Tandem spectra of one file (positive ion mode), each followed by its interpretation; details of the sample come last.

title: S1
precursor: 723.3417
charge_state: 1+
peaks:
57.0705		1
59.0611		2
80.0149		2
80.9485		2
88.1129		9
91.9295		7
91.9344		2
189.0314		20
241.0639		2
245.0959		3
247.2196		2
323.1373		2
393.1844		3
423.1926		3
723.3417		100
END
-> Best ion formula, uncertain: C35H58NaO10P2+. This scan alone may not settle the call. Confidence 0.69. Observed at 285 s.
Candidates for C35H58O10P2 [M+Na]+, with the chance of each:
- 0.12 COP(=O)(OC)OCC(CO)(CO)COP(=O)(Oc1ccc(C(C)(C)C)cc1C(C)(C)C)Oc1ccc(C(C)(C)C)cc1C(C)(C)C (in silico)
- 0.88 not listed
Peak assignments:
- m/z 723.3417 precursor
- m/z 57.0705 C4H9+

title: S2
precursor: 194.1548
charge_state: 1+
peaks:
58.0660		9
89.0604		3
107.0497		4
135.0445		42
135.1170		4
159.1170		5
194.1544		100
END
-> Ion C12H20NO+, likely [M+H]+ of C12H19NO; structure open. Observed at 285 s.

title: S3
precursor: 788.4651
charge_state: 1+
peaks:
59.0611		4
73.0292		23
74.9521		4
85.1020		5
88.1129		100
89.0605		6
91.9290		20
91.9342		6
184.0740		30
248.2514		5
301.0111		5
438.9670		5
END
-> Low-mass fragments fit 89.0605 C4H9O2+, 88.1129 C5H14N+, 85.1020 C6H13+, 73.0292 C3H5O2+. Observed at 285 s.

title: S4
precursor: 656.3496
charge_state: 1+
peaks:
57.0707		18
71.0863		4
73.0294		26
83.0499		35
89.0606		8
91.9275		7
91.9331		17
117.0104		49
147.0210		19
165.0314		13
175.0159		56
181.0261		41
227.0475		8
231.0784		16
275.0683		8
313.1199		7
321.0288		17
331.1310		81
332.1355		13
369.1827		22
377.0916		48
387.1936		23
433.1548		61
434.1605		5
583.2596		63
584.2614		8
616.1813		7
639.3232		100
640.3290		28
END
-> Mass differences fit NH3 to 639.3232. Low-mass fragments fit 89.0606 C4H9O2+, 73.0294 C3H5O2+, 57.0707 C4H9+. Observed at 287 s.

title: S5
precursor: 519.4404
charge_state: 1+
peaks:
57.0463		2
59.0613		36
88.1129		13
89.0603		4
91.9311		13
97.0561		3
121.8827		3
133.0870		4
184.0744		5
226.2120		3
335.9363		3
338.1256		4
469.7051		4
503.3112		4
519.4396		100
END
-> Best ion formula, uncertain: C31H60NaO4+. Another ion of the same compound would help confirm this. Observed at 289 s.

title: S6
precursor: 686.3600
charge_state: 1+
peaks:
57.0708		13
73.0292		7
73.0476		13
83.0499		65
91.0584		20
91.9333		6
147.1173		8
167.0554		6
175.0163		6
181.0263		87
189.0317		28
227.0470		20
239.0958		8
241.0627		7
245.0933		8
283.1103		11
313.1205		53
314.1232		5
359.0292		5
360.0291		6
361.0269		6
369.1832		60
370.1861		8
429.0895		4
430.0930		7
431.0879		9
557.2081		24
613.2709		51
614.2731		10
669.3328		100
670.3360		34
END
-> Best ion formula, uncertain: C34H58NO9P2+. Confidence 0.80. Observed at 290 s.
Peak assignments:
- m/z 669.3328 C34H55O9P2+ loss of NH3
- m/z 613.2709 C30H47O9P2+ loss of C4H11N
- m/z 557.2081 C26H39O9P2+
- m/z 429.0895 C18H23O8P2+
- m/z 369.1832 C19H30O5P+
- m/z 313.1205 C15H22O5P+
- m/z 283.1103 C14H20O4P+
- m/z 245.0933 C11H18O4P+
- m/z 241.0627 C11H14O4P+
- m/z 227.0470 C10H12O4P+
- m/z 189.0317 C7H10O4P+
- m/z 181.0263 C5H10O5P+
- m/z 175.0163 C6H8O4P+
- m/z 167.0554 C5H11O6+
- m/z 147.1173 C11H15+
- m/z 83.0499 C5H7O+
- m/z 73.0292 C3H5O2+
- m/z 57.0708 C4H9+

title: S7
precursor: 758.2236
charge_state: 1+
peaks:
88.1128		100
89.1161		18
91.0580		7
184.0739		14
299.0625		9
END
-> Likely siloxane background ion. This scan alone may not settle the call. Confidence 0.93. Observed at 290 s.

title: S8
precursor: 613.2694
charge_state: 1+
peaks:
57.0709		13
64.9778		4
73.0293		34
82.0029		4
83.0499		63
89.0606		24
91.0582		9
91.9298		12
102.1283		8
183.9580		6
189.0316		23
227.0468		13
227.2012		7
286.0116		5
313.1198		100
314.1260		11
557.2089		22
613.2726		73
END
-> Mass differences fit C4H8 to 557.2089. Low-mass fragments fit 102.1283 C6H16N+, 89.0606 C4H9O2+, 73.0293 C3H5O2+, 57.0709 C4H9+. Often a marker: 89.0606 (polyethylene glycol unit); isomers are possible. Observed at 291 s.

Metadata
Organism or sample type: Homo sapiens
MS platform: Q-Exactive
Preparation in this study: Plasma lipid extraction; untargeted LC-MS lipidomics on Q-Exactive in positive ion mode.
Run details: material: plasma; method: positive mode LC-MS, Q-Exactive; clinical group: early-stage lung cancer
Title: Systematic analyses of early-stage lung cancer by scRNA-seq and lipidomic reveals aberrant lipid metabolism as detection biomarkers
